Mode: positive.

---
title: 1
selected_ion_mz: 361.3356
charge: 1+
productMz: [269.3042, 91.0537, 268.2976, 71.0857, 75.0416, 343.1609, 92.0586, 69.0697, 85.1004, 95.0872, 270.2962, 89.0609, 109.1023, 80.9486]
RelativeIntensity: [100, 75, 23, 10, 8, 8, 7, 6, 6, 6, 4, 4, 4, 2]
Tentative composition C21H45O4+. A better scan would help confirm this. Observed at 4.4 min.

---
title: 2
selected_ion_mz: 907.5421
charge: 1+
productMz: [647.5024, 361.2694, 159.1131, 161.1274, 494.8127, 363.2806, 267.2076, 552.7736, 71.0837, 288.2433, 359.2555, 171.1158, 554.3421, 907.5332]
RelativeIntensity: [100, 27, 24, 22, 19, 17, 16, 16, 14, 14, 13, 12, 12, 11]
Probably PI 40:8, C49H79O13P, as [M+H]+. Observed at 5.3 min.
Peaks:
  907.5332 C49H80O13P+ (precursor)
  554.3421 C30H50O9+•
  359.2555 C23H35O3+
  288.2433 C20H32O+•
  267.2076 C13H32O3P+
  171.1158 C13H15+

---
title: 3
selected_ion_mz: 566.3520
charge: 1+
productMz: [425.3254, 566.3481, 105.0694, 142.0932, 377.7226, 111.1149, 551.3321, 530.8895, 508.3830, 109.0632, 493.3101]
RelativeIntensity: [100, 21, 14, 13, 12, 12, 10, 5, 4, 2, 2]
Losses from the precursor: C2H8NO4P to 425.3254. Small ions: 105.0694 C8H9+. Observed at 4.2 min.

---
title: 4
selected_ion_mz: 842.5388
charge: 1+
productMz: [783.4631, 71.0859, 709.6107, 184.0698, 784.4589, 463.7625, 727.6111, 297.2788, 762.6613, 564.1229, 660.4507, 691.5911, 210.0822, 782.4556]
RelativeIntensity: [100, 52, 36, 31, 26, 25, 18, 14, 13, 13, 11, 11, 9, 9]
Tentative composition C46H78NNaO9P+. Observed at 4.8 min.

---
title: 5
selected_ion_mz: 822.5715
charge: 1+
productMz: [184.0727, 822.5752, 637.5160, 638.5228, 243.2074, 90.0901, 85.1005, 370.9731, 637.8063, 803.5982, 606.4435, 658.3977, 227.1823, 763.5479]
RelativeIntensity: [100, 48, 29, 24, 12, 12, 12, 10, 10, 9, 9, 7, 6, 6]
Likely formula C46H80NO9P ([M+H]+, ion C46H81NO9P+). Observed at 5.9 min.
Peaks:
  184.0727 C5H15NO4P+
  85.1005 C6H13+

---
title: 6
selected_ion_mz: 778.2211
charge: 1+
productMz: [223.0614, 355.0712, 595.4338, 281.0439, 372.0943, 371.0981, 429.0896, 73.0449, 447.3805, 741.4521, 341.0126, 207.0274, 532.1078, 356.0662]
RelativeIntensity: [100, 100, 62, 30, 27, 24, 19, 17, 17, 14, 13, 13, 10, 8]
Reads as siloxane background ion. A better scan would help confirm this. Observed at 4.7 min.

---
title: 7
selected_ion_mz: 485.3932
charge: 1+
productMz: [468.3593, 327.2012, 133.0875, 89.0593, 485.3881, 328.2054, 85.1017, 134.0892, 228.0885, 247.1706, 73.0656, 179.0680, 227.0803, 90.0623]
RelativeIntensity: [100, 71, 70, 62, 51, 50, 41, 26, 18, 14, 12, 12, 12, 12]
Small ions: 89.0593 C4H9O2+, 85.1017 C6H13+, 73.0656 C4H9O+. Possible markers: 89.0593 (polyethylene glycol unit). Observed at 3.1 min.

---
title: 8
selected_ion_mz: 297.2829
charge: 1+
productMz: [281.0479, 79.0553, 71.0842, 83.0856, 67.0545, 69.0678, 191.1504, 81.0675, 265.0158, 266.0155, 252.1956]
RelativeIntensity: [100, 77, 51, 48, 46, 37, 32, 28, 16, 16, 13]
Tentative composition C19H37O2+. Much of the strong signal is not assigned to this ion. Observed at 4.5 min.

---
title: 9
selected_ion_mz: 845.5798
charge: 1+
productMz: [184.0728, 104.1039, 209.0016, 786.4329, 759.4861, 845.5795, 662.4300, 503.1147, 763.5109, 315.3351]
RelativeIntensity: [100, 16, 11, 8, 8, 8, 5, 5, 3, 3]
Tentative composition C45H83NO11P+. What was isolated is the M+1 isotope of that ion. Observed at 5.8 min.

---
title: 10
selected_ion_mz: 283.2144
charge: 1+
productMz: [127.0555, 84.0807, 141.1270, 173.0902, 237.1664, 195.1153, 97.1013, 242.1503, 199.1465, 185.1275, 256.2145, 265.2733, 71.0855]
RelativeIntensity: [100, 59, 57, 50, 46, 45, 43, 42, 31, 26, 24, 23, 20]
Small ions: 97.1013 C7H13+, 84.0807 C5H10N+, 71.0855 C5H11+. Possible markers: 84.0807 (lysine or pipecolate immonium). Observed at 3.5 min.

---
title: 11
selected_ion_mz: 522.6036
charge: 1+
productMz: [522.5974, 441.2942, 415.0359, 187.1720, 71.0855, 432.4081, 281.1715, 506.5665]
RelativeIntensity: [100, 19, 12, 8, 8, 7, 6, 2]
Tentative composition C36H76N+. A better scan would help confirm this. Observed at 5.2 min.

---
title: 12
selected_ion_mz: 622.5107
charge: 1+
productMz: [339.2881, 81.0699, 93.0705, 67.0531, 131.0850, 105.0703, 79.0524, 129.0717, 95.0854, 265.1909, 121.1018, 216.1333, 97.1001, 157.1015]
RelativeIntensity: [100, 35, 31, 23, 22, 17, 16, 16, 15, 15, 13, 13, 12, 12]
Tentative composition C37H68NO6+. Observed at 5.5 min.
Peaks:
  339.2881 C21H39O3+
  157.1015 C12H13+
  131.0850 C10H11+
  121.1018 C9H13+
  105.0703 C8H9+
  97.1001 C7H13+
  95.0854 C7H11+
  93.0705 C7H9+
  81.0699 C6H9+
  67.0531 C5H7+

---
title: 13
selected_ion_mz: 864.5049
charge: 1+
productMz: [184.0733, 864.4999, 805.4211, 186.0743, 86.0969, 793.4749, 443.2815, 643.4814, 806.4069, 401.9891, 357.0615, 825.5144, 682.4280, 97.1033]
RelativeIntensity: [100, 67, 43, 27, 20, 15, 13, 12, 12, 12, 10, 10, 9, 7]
Losses from the precursor: C3H9N to 805.4211. Small ions: 86.0969 C5H12N+. Observed at 5.6 min.

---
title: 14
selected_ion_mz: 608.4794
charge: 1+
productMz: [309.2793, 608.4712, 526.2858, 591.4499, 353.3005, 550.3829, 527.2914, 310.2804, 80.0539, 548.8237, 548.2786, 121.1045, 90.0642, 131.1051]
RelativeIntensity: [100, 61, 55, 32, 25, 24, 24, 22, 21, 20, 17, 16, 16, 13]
Composition C32H66NO9+; not identified further. A better scan would help confirm this. Observed at 4.2 min.

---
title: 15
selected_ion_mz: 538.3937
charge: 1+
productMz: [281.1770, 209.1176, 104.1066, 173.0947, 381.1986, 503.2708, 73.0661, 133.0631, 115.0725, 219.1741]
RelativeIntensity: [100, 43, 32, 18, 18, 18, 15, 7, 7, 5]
Tentative composition C27H57NO7P+. A better scan would help confirm this. Observed at 3.9 min.

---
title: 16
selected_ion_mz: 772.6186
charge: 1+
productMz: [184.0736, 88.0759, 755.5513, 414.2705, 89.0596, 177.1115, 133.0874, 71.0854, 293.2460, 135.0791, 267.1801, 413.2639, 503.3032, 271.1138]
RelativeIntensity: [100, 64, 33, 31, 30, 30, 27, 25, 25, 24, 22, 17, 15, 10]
Small ions: 89.0596 C4H9O2+, 88.0759 C4H10NO+, 71.0854 C5H11+. Possible markers: 89.0596 (polyethylene glycol unit). Observed at 4.9 min.

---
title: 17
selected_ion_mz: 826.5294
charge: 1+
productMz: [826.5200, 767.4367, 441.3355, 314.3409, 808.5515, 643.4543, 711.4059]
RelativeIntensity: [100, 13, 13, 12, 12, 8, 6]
Likely formula C42H78NO11P ([M+Na]+, ion C42H78NNaO11P+). This ion alone may not settle the call. Observed at 4.3 min.
Peaks:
  826.5200 C42H78NNaO11P+ (precursor)
  711.4059 C35H63NNaO10P+•
  314.3409 C20H44NO+

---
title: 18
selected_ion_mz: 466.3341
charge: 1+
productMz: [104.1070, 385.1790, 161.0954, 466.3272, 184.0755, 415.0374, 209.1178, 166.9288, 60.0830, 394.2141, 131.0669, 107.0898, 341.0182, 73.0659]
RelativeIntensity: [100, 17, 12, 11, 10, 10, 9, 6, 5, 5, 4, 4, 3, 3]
Tentatively the lipid LPC O-15:1 (C23H48NO6P, [M+H]+). A better scan would help confirm this. Observed at 3.3 min.
Peaks:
  466.3272 C23H49NO6P+ (precursor)
  209.1178 C12H17O3+
  161.0954 C11H13O+
  104.1070 C5H14NO+

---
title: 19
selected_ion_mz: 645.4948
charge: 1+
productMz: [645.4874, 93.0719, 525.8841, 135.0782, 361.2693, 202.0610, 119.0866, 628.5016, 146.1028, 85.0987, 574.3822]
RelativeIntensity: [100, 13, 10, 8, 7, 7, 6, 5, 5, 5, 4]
Tentative composition C34H70NaO9+. This ion alone may not settle the call. Observed at 5.1 min.

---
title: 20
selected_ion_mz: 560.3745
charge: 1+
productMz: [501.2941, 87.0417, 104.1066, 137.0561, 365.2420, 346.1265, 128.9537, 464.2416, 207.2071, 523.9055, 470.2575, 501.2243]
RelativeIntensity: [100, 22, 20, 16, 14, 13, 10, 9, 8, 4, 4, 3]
Likely formula C27H56NO7P ([M+Na]+, ion C27H56NNaO7P+). Class: Glycerophospholipids. A better scan would help confirm this. Observed at 3.9 min.
Peaks:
  501.2941 C24H47NaO7P+
  137.0561 C6H10NaO2+
  104.1066 C5H14NO+

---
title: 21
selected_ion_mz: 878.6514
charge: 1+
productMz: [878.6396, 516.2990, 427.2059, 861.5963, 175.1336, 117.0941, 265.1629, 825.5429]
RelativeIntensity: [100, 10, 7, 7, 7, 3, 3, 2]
Tentative composition C43H92NO16+. A better scan would help confirm this. Observed at 3.3 min.

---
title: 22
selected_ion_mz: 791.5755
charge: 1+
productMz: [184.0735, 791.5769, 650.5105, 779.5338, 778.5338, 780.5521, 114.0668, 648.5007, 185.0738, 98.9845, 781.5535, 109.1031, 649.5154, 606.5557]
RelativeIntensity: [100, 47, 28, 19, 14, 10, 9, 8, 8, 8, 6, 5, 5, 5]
Tentatively the lipid SM 40:7;O3 (C45H79N2O7P, [M+H]+). Observed at 6.1 min.
Peaks:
  791.5769 C45H80N2O7P+ (precursor)
  648.5007 C42H66NO4+
  184.0735 C5H15NO4P+
  98.9845 H4O4P+

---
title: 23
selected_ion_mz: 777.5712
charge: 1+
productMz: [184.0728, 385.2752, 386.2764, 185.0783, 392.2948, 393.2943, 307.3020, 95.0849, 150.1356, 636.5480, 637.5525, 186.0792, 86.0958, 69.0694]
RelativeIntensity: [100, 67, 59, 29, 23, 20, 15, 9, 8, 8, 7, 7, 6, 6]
Small ions: 95.0849 C7H11+, 86.0958 C5H12N+, 69.0694 C5H9+. Observed at 6.7 min.

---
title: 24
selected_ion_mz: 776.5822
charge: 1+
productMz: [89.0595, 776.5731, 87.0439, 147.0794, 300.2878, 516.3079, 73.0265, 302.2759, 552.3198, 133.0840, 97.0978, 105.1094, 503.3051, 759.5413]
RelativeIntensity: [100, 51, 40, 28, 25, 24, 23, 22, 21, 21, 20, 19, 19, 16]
Tentative composition C38H82NO14+. A better scan would help confirm this. Observed at 3.3 min.
Peaks:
  776.5731 C38H82NO14+ (precursor)
  759.5413 C38H79O14+
  503.3051 C22H47O12+
  300.2878 C18H38NO2+
  147.0794 C10H11O+
  89.0595 C4H9O2+
  87.0439 C4H7O2+

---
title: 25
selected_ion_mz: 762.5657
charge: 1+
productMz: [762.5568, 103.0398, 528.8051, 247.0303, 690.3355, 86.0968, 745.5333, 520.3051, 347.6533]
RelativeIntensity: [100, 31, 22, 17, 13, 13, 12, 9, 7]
Tentative composition C37H80NO14+. A better scan would help confirm this. Observed at 3.2 min.
Peaks:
  762.5568 C37H80NO14+ (precursor)
  745.5333 C37H77O14+
  247.0303 C5H11O11+
  103.0398 C4H7O3+

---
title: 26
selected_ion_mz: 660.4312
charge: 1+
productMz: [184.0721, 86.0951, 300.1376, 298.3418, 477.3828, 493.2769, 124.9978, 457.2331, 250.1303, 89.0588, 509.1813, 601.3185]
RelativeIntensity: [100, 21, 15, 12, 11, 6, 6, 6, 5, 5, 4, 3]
Tentative composition C34H63NO9P+. A better scan would help confirm this. Observed at 3.8 min.
Peaks:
  457.2331 C23H38O7P+
  184.0721 C5H15NO4P+

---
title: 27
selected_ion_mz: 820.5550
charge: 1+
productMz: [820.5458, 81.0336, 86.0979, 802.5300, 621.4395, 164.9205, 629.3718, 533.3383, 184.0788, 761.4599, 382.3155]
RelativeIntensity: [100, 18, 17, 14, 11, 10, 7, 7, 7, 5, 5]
Tentative composition C46H79NO9P+. A better scan would help confirm this. Observed at 4.9 min.

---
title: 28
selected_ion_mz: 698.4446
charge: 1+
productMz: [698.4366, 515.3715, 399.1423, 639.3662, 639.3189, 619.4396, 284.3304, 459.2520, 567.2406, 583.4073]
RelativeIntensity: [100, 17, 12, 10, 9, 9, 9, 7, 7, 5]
Tentative composition C35H66NNaO9P+. Observed at 3.9 min.
Peaks:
  698.4366 C35H66NNaO9P+ (precursor)
  639.3662 C32H57NaO9P+
  583.4073 C31H61NaO6P+
  459.2520 C23H40O7P+
  399.1423 C16H27NNaO7P+•
  284.3304 C19H42N+

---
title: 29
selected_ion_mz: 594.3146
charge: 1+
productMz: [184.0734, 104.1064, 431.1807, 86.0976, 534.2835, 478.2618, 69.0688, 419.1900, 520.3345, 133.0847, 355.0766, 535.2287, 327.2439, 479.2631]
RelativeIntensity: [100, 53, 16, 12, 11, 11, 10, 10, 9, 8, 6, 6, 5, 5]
Small ions: 104.1064 C5H14NO+, 69.0688 C5H9+. Possible markers: 104.1064 (choline). Observed at 3.6 min.

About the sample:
MS platform: 6560 Q-TOF LC/MS
Study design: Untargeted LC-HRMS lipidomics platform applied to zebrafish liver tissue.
Run details: run type: pooled QC
Title: Lipidomics of zebrafish liver tissues
Accession: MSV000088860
